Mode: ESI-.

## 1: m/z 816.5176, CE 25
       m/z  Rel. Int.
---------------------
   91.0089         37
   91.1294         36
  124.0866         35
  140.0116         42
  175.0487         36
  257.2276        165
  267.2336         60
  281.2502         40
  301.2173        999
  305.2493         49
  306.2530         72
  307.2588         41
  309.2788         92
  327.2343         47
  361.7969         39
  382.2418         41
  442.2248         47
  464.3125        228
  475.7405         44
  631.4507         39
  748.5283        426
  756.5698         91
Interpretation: Probably PE O-38:6, C43H76NO7P, as [M-H+HCOONa]-. Another ion of the same compound would help confirm this. RT = 9.6 min

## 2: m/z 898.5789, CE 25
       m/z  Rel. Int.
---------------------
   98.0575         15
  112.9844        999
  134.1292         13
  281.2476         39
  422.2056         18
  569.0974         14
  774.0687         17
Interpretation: Ion formula C46H86NNaO12P-; adduct and structure open. Another ion of the same compound would help confirm this. RT = 9.5 min

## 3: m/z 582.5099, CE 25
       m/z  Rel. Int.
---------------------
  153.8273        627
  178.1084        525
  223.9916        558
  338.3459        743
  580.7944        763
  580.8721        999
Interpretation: Tentative composition C35H68NO5-. This scan alone may not settle the call. Much of the strong signal is not assigned to this ion. RT = 9.4 min

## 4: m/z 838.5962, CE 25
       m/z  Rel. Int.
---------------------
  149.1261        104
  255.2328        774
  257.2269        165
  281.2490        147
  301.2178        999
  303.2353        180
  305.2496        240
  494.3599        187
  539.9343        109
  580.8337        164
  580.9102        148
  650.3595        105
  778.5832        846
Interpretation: C47H85NO9P-; most likely C46H84NO7P as [M+HCOO]-. No structure assigned. This scan alone may not settle the call. RT = 9.5 min

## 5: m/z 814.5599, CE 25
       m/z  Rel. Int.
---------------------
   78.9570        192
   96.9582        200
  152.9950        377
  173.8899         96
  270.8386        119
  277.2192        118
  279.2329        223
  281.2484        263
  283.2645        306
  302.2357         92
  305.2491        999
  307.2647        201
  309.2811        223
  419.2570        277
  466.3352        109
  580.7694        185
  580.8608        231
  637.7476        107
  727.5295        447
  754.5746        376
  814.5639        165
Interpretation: Fragments: 727.5295 C41H76O8P-, 419.2570 C21H40O6P-, 305.2491 C20H33O2-, 283.2645 C18H35O2-, 281.2484 C18H33O2-, 152.9950 C3H6O5P-. Probably PS 38:2, C44H82NO10P, as [M-H]-. The spectrum may be mixed. RT = 9.8 min

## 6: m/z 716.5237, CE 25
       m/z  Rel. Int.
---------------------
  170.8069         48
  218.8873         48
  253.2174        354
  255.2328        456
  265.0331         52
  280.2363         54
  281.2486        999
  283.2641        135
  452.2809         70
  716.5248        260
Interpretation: Main product ions: 283.2641 C18H35O2-, 281.2486 C18H33O2-, 255.2328 C16H31O2-, 253.2174 C16H29O2-. Tentatively the lipid PE 34:1 (C39H76NO8P, [M-H]-). RT = 10.1 min

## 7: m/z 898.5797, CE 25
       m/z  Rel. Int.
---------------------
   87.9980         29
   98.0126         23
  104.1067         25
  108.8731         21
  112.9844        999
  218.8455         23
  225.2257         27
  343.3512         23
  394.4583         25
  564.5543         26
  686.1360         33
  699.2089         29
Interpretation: Tentative composition C46H86NNaO12P-. Another ion of the same compound would help confirm this. RT = 9.9 min

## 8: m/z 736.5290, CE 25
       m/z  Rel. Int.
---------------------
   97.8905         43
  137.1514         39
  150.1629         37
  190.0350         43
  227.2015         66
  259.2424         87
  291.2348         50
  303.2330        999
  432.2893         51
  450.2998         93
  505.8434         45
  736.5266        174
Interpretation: Main product ions: 450.2998 C22H45NO6P-, 432.2893 C22H43NO5P-, 303.2330 C20H31O2-, 259.2424 C19H31-, 227.2015 C14H27O2-. Tentative composition C42H75NO7P-. RT = 9.6 min

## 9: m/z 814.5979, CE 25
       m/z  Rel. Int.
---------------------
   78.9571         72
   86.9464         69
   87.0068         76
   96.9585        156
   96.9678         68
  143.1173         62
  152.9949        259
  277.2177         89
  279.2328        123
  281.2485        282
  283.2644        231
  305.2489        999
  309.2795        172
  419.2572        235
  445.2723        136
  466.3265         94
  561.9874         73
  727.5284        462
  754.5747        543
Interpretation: Mass differences fit C2H4O2 to 754.5747. Assigned ions: 754.5747 C43H81NO7P-, 727.5284 C41H76O8P-, 305.2489 C20H33O2-, 281.2485 C18H33O2-. Tentatively the lipid PC O-36:3 (C44H84NO7P, [M+HCOO]-). RT = 9.7 min

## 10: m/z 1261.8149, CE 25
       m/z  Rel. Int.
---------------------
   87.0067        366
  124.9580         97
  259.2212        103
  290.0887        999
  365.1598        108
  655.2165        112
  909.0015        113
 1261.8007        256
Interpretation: Peaks explained: 365.1598 C19H25O7-, 290.0887 C11H16NO8-. [M-H]- of C65H118N2O21; a weak lead is GM3 d18:1/24:1, CCCCCCCCC=CCCCCCCCCCCCCCC(=O)NC(COC1OC(CO)C(OC2OC(CO)C(O)C(OC3(C(=O)O)CC(O)C(NC(C)=O)C(C(O)C(O)CO)O3)C2O)C(O)C1O)C(O)C=CCCCCCCCCCCCCC or something close to it. RT = 10.1 min.
Chance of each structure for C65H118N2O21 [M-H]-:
GM3 d18:1/24:1, CCCCCCCCC=CCCCCCCCCCCCCCC(=O)NC(COC1OC(CO)C(OC2OC(CO)C(O)C(OC3(C(=O)O)CC(O)C(NC(C)=O)C(C(O)C(O)CO)O3)C2O)C(O)C1O)C(O)C=CCCCCCCCCCCCCC (0.59)
GM3 d20:1/22:1, CCCCCCCCC=CCCCCCCCCCCCC(=O)NC(COC1OC(CO)C(OC2OC(CO)C(O)C(OC3(C(=O)O)CC(O)C(NC(C)=O)C(C(O)C(O)CO)O3)C2O)C(O)C1O)C(O)C=CCCCCCCCCCCCCCCC (0.04)
not listed (0.37)

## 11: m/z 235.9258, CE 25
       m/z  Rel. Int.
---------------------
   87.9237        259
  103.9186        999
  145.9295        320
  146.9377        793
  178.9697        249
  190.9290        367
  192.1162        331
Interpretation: Reads as inorganic or metal-containing ion. RT = 9.8 min

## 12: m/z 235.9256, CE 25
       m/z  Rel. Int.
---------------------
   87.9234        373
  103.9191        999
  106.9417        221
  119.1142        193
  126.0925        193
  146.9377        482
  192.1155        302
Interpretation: Reads as inorganic or metal-containing ion. RT = 9.4 min

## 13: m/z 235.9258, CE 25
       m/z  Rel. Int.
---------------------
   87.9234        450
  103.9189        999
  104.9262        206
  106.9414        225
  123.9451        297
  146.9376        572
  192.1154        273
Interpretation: Reads as inorganic or metal-containing ion. RT = 9.6 min

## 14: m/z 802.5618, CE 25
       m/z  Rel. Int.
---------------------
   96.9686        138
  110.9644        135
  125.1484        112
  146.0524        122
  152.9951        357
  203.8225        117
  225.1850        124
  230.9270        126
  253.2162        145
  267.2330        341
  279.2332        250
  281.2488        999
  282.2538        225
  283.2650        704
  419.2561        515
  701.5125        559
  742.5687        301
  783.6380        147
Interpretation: Main product ions: 701.5125 C39H74O8P-, 419.2561 C21H40O6P-, 283.2650 C18H35O2-, 281.2488 C18H33O2-. C43H81NO10P-; most likely C43H82NO10P as [M-H]-. No structure assigned. RT = 9.7 min.
Chance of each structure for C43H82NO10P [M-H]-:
CCCCCCCCC=CCCCCCCCC(=O)OC(COC(=O)CCCCCCCCCCCCCCCCC)COP(=O)(O)OCCNCC(=O)O (0.30)
CCCCCCCCC=CCCCCCCCC(=O)OC(COC(=O)CCCCCCCCCCCCCCCCC)COP(=O)(O)OCC(NC)C(=O)O (0.04)
PT(18:0/18:1(9Z)), CCCCCCCCC=CCCCCCCCC(=O)OC(COC(=O)CCCCCCCCCCCCCCCCC)COP(=O)(O)OC(C)C(N)C(=O)O (0.03)
not listed (0.63)

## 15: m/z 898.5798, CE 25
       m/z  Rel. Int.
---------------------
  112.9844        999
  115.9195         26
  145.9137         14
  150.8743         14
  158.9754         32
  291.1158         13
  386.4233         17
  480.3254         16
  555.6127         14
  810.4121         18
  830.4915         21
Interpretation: Ion formula C46H86NNaO12P-; adduct and structure open. Another ion of the same compound would help confirm this. RT = 9.8 min

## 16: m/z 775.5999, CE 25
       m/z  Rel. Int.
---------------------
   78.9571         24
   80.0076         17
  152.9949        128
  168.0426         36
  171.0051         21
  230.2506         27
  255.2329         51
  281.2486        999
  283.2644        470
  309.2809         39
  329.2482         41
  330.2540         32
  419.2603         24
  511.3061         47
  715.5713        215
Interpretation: Probably SM 36:1;O2, C41H83N2O6P, as [M+HCOO]-. The spectrum may be mixed. RT = 9.5 min

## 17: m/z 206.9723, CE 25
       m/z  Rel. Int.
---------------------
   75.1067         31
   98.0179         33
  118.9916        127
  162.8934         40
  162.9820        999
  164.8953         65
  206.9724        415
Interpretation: Reads as inorganic or metal-containing ion. RT = 9.4 min

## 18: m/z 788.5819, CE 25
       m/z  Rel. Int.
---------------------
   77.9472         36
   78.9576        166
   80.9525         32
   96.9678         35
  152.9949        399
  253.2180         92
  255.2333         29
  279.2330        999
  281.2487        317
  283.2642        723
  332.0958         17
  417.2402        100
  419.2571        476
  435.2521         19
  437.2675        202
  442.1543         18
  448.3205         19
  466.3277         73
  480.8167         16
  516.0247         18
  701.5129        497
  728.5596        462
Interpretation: Mass differences fit C2H4O2 to 728.5596. Tentative composition C43H83NO9P-. RT = 9.4 min

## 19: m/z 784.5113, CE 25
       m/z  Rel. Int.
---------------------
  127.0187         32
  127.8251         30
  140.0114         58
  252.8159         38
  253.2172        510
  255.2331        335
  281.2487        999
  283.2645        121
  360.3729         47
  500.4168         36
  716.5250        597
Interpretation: Probably PE 34:1, C39H76NO8P, as [M-H+HCOONa]-. Another ion of the same compound would help confirm this. RT = 9.9 min

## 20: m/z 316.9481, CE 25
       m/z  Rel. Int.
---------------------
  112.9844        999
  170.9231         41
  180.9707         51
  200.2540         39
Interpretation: Reads as inorganic or metal-containing ion. RT = 10.0 min

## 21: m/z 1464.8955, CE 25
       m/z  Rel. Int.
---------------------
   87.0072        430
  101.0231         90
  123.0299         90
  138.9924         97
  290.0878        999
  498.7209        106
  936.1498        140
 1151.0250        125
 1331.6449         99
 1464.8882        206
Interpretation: Main product ions: 290.0878 C11H16NO8-, 123.0299 C3H7O5-. Tentative composition C73H130N3O26-. RT = 10.0 min.
Chance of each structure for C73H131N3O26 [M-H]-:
GM2 d20:0/22:2, CCCCCC=CCC=CCCCCCCCCCCCC(=O)NC(COC1OC(CO)C(OC2OC(CO)C(OC3OC(CO)C(O)C(O)C3NC(C)=O)C(OC3(C(=O)O)CC(O)C(NC(C)=O)C(C(O)C(O)CO)O3)C2O)C(O)C1O)C(O)CCCCCCCCCCCCCCCCC (0.22)
GM2 d18:1/24:1, CCCCCCCCC=CCCCCCCCCCCCCCC(=O)NC(COC1OC(CO)C(OC2OC(CO)C(OC3OC(CO)C(O)C(O)C3NC(C)=O)C(OC3(C(=O)O)CC(O)C(NC(C)=O)C(C(O)C(O)CO)O3)C2O)C(O)C1O)C(O)C=CCCCCCCCCCCCCC (0.14)
GM2 d20:1/22:1, CCCCCCCCC=CCCCCCCCCCCCC(=O)NC(COC1OC(CO)C(OC2OC(CO)C(OC3OC(CO)C(O)C(O)C3NC(C)=O)C(OC3(C(=O)O)CC(O)C(NC(C)=O)C(C(O)C(O)CO)O3)C2O)C(O)C1O)C(O)C=CCCCCCCCCCCCCCCC (0.04)
not listed (0.60)

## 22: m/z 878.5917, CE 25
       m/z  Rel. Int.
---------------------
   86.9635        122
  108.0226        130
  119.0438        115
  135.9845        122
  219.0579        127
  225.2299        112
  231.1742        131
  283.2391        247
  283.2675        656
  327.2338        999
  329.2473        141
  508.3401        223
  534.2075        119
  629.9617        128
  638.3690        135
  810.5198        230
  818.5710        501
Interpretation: Mass differences fit C2H4O2 to 818.5710. Assigned ions: 818.5710 C47H81NO8P-, 508.3401 C25H51NO7P-, 327.2338 C22H31O2-. Tentatively the lipid PC 40:6 (C48H84NO8P, [M+HCOO]-). RT = 9.4 min

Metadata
Species: Homo sapiens
Acquired on: Thermo Q Exactive Orbitrap
Sample metadata: blank or medium control
Study design: Targeted lipidomics of RCC4 clear cell renal carcinoma cells comparing STBD1 knockdown with control shRNA cells. The study asks how STBD1 affects lipid composition and lipid droplet metabolism. Runs were acquired in positive and negative ion mode, with pooled QC runs.
Method: negative ion mode
Strain: RCC4
Medium: DMEM with 10% fetal bovine serum
Extract: methanol-chloroform lipid extraction
Genotype: control shRNA (shNC)
Material: renal cancer cells
Title: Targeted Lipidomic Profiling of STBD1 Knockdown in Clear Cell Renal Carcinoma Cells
